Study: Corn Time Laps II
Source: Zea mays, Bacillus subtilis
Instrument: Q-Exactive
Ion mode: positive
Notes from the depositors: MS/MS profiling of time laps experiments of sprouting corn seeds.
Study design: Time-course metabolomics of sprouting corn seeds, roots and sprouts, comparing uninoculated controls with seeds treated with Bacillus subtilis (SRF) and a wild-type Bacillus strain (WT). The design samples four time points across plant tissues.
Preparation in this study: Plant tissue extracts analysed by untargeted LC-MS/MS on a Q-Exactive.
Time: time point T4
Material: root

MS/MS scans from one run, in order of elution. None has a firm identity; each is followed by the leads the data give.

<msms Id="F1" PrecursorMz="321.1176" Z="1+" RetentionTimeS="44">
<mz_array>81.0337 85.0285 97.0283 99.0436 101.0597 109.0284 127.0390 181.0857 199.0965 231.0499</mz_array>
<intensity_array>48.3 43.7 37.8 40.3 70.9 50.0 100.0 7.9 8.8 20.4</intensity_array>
<ann>"C5H5O+" "C4H5O2+" "C5H5O2+" "C5H7O2+" "C5H9O2+" "C6H5O2+" "C6H7O3+" "C10H13O3+" "C10H15O4+" "C9H11O7+"</ann>
</msms>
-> Ion C13H21O9+, likely [M+H]+ of C13H20O9; structure open.

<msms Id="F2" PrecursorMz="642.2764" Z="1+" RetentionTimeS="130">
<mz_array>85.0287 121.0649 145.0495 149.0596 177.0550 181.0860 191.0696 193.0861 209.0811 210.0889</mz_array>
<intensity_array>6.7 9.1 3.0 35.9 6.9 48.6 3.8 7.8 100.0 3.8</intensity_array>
<ann>"C4H5O2+" "C8H9O+" "" "C9H9O2+" "C10H9O3+" "C10H13O3+" "" "C11H13O3+" "C11H13O4+" ""</ann>
</msms>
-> Ion C30H44NO14+, likely [M+NH4]+ of C30H40O14; structure open.

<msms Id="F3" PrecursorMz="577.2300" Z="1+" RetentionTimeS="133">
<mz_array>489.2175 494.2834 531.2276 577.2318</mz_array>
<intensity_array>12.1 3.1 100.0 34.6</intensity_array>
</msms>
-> Candidate ion formulas, none certain: C26H41O12S+ 0.16. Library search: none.

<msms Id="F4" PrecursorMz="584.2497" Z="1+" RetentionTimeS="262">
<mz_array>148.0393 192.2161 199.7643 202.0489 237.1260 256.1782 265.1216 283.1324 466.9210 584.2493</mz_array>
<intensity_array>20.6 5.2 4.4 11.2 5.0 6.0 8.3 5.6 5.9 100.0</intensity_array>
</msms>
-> Ion formula C31H38NO10+; adduct and structure open. This scan alone may not settle the call.

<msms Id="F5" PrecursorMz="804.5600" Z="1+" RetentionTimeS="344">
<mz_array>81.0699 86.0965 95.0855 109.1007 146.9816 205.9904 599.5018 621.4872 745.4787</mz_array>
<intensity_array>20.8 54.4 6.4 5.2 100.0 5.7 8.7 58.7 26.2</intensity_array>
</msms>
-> Small ions: 109.1007 C8H13+, 95.0855 C7H11+, 86.0965 C5H12N+, 81.0699 C6H9+. No formula scored well. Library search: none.
